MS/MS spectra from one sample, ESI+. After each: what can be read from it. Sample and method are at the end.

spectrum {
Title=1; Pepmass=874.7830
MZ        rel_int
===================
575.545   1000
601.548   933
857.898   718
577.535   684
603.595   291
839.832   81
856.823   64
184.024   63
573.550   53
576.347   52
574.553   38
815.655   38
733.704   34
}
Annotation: Ion formula probably C55H104NO6+. tR 4782 s.

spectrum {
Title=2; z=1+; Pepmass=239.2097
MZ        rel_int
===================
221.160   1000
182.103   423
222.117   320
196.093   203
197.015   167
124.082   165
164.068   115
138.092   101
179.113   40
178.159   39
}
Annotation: The ion is C14H27N2O+. This scan alone may not settle the call. Much of the strong signal is not assigned to this ion. tR 4886 s.

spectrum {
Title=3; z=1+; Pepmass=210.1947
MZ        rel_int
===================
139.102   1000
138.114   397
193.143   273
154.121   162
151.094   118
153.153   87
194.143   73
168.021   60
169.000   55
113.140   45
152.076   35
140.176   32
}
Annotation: The ion is C12H24N3+. This scan alone may not settle the call. Much of the strong signal is not assigned to this ion. tR 4771 s.

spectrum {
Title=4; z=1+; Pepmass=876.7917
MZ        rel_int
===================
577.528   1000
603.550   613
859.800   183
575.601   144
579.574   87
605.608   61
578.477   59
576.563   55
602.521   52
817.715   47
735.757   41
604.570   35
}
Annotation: The ion is C55H106NO6+. This scan alone may not settle the call. tR 4817 s.

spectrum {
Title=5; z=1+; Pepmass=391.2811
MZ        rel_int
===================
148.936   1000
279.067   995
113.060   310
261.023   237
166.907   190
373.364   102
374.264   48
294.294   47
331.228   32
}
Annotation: Ion formula probably C24H39O4+. Much of the strong signal is not assigned to this ion. tR 4643 s.

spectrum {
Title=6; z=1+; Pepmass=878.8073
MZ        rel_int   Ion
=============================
605.548   1000      C39H73O4+
579.563   939
577.537   807
578.604   425
861.787   217       C55H105O6+ (loss of NH3)
604.616   172
603.689   113
819.740   95        C52H99O6+ (loss of C3H9N)
860.727   92
580.585   88
607.726   83
623.575   62
606.631   59
737.780   54
184.049   50
576.557   49
597.531   47
820.557   45
575.677   40
}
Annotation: Ion formula probably C55H108NO6+. Class: Glycerolipids. tR 4726 s.

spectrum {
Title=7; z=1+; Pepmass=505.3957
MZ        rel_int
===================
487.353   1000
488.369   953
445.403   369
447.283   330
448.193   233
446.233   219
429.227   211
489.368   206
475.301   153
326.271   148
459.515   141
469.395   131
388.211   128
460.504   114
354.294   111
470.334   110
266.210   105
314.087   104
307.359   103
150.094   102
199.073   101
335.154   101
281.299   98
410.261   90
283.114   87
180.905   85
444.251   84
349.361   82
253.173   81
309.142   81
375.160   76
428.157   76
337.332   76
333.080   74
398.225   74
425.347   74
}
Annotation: Ion formula probably C30H53N2O4+. tR 4729 s.

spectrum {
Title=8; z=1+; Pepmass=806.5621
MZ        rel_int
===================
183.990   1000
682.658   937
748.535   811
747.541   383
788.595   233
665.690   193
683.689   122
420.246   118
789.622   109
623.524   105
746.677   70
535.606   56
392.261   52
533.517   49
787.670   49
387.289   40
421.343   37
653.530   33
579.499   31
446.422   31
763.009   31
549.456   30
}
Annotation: Ion formula probably C46H81NO8P+. tR 4839 s.

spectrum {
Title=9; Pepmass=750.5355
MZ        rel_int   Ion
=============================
364.249   1000
387.238   480       C23H33NO4+•
390.242   353       C26H32NO2+
732.594   255
609.550   183
626.662   152
365.221   149       C21H34O3P+
361.253   109
366.190   96
386.333   51
184.031   32
}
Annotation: Ion formula probably C43H77NO7P+. This scan alone may not settle the call. tR 4843 s.

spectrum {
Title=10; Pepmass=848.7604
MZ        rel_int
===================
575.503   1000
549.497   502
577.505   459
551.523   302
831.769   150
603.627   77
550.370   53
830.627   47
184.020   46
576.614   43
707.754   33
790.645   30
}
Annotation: Ion formula probably C53H102NO6+. tR 4911 s.

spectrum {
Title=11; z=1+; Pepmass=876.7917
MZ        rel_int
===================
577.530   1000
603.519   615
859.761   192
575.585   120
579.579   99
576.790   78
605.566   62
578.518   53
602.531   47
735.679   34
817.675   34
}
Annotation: The ion is C55H106NO6+. This scan alone may not settle the call. tR 4883 s.

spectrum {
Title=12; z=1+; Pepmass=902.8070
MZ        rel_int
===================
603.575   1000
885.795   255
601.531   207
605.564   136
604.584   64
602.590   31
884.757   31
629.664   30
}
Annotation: The ion is C57H108NO6+. This scan alone may not settle the call. tR 4696 s.

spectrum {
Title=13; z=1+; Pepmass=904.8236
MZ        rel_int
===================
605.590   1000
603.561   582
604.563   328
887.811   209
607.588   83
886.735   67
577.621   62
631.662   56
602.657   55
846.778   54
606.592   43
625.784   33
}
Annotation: Ion formula probably C57H110NO6+. tR 4725 s.

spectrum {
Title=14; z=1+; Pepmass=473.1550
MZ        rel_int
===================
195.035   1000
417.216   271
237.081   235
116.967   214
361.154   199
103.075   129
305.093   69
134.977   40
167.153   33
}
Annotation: Small ions: 103.075 C5H11O2+. Tentative formulas, best first: C20H29N2O9S+ (79% of fragment height). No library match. tR 4870 s.

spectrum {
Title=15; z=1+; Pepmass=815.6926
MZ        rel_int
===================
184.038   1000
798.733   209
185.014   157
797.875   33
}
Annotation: Ion formula probably C47H96N2O6P+. tR 4884 s.

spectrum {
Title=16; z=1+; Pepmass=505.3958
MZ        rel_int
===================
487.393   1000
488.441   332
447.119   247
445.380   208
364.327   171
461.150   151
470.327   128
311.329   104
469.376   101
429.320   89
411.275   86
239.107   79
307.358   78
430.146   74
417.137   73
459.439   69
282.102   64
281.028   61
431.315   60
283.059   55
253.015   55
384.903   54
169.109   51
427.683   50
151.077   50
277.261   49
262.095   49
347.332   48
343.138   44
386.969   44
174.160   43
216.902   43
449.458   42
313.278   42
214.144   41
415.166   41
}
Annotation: Ion formula probably C30H53N2O4+. tR 4797 s.

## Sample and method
Species: Mus musculus
Sample: method: LC-MS/MS lipidomics, HSS T3 column, Velos Orbitrap, positive mode; material: lung; strain: C57BL/6J
Study: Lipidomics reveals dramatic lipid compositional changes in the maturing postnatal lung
Keywords: lipidomics, metabolomics, lung, development, proteomics
